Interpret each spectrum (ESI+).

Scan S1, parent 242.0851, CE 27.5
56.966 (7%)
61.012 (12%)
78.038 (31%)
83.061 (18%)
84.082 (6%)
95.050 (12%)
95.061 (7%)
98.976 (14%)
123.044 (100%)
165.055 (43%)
Low-mass fragments fit 123.044 C7H7O2+, 95.050 C6H7O+, 84.082 C5H10N+. Formula: undetermined. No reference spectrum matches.

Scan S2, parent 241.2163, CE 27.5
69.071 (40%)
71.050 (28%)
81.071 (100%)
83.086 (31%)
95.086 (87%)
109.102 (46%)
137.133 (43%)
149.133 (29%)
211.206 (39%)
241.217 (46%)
Likely formula C15H28O2 ([M+H]+, ion C15H29O2+).
Fragment ions: 69.071: C5H9+; 71.050: C4H7O+; 81.071: C6H9+; 83.086: C6H11+; 95.086: C7H11+; 109.102: C8H13+; 137.133: C10H17+; 211.206: C14H27O+; 241.217: C15H29O2+ precursor

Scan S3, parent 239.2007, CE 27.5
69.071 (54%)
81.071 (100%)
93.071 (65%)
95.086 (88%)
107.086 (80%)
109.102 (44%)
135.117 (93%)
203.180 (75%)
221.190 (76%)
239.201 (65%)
Likely formula C15H26O2 ([M+H]+, ion C15H27O2+).
Fragment ions: 69.071: C5H9+; 81.071: C6H9+; 93.071: C7H9+; 95.086: C7H11+; 107.086: C8H11+; 109.102: C8H13+; 135.117: C10H15+; 203.180: C15H23+; 221.190: C15H25O+; 239.201: C15H27O2+ precursor

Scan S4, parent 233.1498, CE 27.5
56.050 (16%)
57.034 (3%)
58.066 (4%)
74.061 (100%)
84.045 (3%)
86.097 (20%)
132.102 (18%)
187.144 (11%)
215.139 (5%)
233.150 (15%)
Likely formula C10H20N2O4 ([M+H]+, ion C10H21N2O4+). Likely class: Carboxylic acids and derivatives.
Fragment ions: 56.050: C3H6N+; 74.061: C3H8NO+; 86.097: C5H12N+; 132.102: C6H14NO2+; 187.144: C9H19N2O2+; 215.139: C10H19N2O3+; 233.150: C10H21N2O4+ precursor
Possible structures for C10H20N2O4 [M+H]+ (probability): 0.30 Threonylleucine, CC(C)CC(NC(=O)C(N)C(C)O)C(=O)O; 0.10 Thr-Ile, CCC(C)C(NC(=O)C(N)C(C)O)C(=O)O; 0.60 other

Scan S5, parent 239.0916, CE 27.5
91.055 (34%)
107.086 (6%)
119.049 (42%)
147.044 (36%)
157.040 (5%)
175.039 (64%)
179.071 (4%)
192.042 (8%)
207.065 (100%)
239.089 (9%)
[M+H]+ of C12H14O5, probably Methyl sinapate, COC(=O)C=Cc1cc(OC)c(O)c(OC)c1.
Fragment ions: 91.055: C7H7+ benzyl/tropylium; 107.086: C8H11+; 119.049: C8H7O+; 147.044: C9H7O2+ coumaroyl acylium; 175.039: C10H7O3+; 179.071: C10H11O3+; 207.065: C11H11O4+
Possible structures for C12H14O5 [M+H]+ (probability): 0.74 Methyl sinapate, COC(=O)C=Cc1cc(OC)c(O)c(OC)c1; 0.07 methyl 5-hydroxy-4-methoxy-2-(1-methoxyethenyl)benzoate, C=C(OC)c1cc(OC)c(O)cc1C(=O)OC; 0.19 other

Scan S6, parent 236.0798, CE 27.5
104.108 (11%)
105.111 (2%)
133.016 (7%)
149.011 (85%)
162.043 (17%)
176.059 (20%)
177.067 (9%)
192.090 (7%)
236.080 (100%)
Precursor loses C2H4O2 to 176.059. Low-mass fragments fit 104.108 C5H14NO+. Formula: undetermined. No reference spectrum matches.

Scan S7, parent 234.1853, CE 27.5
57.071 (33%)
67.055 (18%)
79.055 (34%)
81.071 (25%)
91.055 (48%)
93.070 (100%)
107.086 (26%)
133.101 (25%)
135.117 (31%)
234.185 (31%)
Tentatively the lipid FA 11:4 amide of isobutylamine (C15H23NO, [M+H]+).
Fragment ions: 57.071: C4H9+; 67.055: C5H7+; 79.055: C6H7+; 81.071: C6H9+; 91.055: C7H7+; 93.070: C7H9+; 107.086: C8H11+; 133.101: C10H13+; 135.117: C10H15+; 234.185: C15H24NO+ precursor

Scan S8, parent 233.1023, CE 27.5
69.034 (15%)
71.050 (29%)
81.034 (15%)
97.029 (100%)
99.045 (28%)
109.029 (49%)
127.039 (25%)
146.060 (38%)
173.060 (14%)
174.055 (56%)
Ion formula probably C10H17O6+.
Fragment ions: 69.034: C4H5O+; 71.050: C4H7O+; 81.034: C5H5O+; 97.029: C5H5O2+; 99.045: C5H7O2+; 109.029: C6H5O2+; 127.039: C6H7O3+
Possible structures for C10H16O6 [M+H]+ (probability): 0.07 but-3-yn-1-yl beta-glucoside, C#CCCOC1OC(CO)C(O)C(O)C1O; 0.06 2-(hydroxymethyl)-6-methoxy-4-prop-2-ynoxyoxane-3,5-diol, C#CCOC1C(O)C(CO)OC(OC)C1O; 0.87 other

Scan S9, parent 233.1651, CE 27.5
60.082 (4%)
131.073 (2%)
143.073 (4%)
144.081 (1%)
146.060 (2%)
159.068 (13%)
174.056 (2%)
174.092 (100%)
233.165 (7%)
Likely formula C14H21N2O ([M]+, ion C14H21N2O+). Likely class: Indoles and derivatives.
Fragment ions: 60.082: C3H10N+; 159.068: C10H9NO+•; 174.092: C11H12NO+; 233.165: C14H21N2O+ precursor
Possible structures for C14H21N2O [M]+ (probability): 0.48 2-(5-methoxy-1H-indol-3-yl)ethyl-trimethylazanium, COc1ccc2[nH]cc(CC[N+](C)(C)C)c2c1; 0.52 other

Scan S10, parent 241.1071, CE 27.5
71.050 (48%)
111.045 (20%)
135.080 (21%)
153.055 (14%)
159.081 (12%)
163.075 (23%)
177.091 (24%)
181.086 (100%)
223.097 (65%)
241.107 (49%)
Likely formula C12H16O5 ([M+H]+, ion C12H17O5+).
Fragment ions: 71.050: C4H7O+; 111.045: C6H7O2+; 135.080: C9H11O+; 153.055: C8H9O3+; 159.081: C11H11O+; 163.075: C10H11O2+; 177.091: C11H13O2+; 181.086: C10H13O3+; 223.097: C12H15O4+; 241.107: C12H17O5+ precursor

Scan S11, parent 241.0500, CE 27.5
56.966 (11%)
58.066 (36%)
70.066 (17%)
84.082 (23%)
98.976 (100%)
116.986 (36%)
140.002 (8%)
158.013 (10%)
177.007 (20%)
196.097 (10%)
Likely calcium adduct ion: CaC8H13N2O4+.

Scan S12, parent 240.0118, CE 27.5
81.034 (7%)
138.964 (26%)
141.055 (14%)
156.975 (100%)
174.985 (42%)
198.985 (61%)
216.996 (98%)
Reads as inorganic or metal-containing ion.

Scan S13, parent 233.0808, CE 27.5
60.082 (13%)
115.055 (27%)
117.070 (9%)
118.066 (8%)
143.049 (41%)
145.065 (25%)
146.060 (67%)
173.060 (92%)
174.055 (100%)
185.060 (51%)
Ion formula C13H13O4+; adduct and structure open.
Fragment ions: 115.055: C9H7+; 117.070: C9H9+; 143.049: C10H7O+; 145.065: C10H9O+; 173.060: C11H9O2+; 185.060: C12H9O2+
Possible structures (probability): 0.10 O=C1CC2Cc3cc4c(cc3CC2O1)OCO4 as [M+H]+; 0.09 O=C1CCC(C=Cc2ccc3c(c2)OCO3)O1 as [M+H]+ (in silico); 0.05 Samin, OC1OCC2C(c3ccc4c(c3)OCO4)OCC12 as [M+H-H2O]+; 0.04 5-(1,3-benzodioxol-5-yl)-3-methylpenta-2,4-dienoic acid, CC(C=Cc1ccc2c(c1)OCO2)=CC(=O)O as [M+H]+; 0.72 other

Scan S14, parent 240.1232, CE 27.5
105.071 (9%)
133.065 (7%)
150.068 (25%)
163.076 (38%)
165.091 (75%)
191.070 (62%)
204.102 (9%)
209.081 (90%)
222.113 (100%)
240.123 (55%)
Tentatively 4,5-dimethoxy-2-[2-(methylamino)ethyl]benzoic acid, CNCCc1cc(OC)c(OC)cc1C(=O)O (C12H17NO4, [M+H]+).
Fragment ions: 105.071: C8H9+; 133.065: C9H9O+; 150.068: C9H10O2+•; 163.076: C10H11O2+; 165.091: C10H13O2+; 191.070: C11H11O3+; 204.102: C12H14NO2+; 209.081: C11H13O4+; 222.113: C12H16NO3+; 240.123: C12H18NO4+ precursor
Possible structures for C12H17NO4 [M+H]+ (probability): 0.65 4,5-dimethoxy-2-[2-(methylamino)ethyl]benzoic acid, CNCCc1cc(OC)c(OC)cc1C(=O)O; 0.09 COc1cc2c(cc1OC)C(O)N(C)C(O)C2; 0.04 CNCC(O)c1cc(OC)c(OC)cc1C=O; 0.22 other

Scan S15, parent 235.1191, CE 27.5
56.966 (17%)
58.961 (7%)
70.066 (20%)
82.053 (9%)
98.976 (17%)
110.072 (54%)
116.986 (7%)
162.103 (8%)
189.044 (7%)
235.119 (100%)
[M+H]+ of C11H14N4O2, probably Cyclo(his-pro), O=C1C(Cc2cnc[nH]2)N=C(O)C2CCCN12. Likely class: Carboxylic acids and derivatives.
Fragment ions: 70.066: C4H8N+ pyrrolinium (proline/pyrrolidine immonium); 110.072: C5H8N3+ histidine immonium; 162.103: C9H12N3+; 235.119: C11H15N4O2+ precursor
Possible structures for C11H14N4O2 [M+H]+ (probability): 0.80 Cyclo(his-pro), O=C1C(Cc2cnc[nH]2)N=C(O)C2CCCN12; 0.20 other

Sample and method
Species named by the depositors: Zanthoxylum armatum
Mass spectrometer: Q Exactive
Title: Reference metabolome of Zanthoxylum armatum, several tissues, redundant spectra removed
